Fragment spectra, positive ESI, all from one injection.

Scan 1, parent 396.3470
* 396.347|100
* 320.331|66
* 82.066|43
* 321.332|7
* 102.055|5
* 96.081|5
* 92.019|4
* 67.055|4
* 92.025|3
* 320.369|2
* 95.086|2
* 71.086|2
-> Fragments: 102.055 C4H8NO2+, 96.081 C6H10N+, 82.066 C5H8N+. Tentative composition C24H46NO3+. tR 10.1 min.

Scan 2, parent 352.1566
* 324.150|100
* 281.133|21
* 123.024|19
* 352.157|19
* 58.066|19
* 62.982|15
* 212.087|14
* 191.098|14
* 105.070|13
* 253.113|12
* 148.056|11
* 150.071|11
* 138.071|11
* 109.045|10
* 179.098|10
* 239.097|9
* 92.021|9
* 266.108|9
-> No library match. No formula scored well. Low-mass fragments fit 105.070 C8H9+. tR 10.1 min.

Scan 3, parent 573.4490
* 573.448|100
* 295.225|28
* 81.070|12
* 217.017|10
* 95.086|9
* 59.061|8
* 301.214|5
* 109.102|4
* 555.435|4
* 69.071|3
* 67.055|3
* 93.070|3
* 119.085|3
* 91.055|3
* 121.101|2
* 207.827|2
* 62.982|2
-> Tentative composition C34H62NaO5+. tR 10.1 min.

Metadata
Organism: Homo sapiens
Mass spectrometer: Q-Exactive MS
Study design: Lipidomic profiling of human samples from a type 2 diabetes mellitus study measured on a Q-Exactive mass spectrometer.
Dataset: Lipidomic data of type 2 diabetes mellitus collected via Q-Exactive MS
Keywords: metabolomics
MassIVE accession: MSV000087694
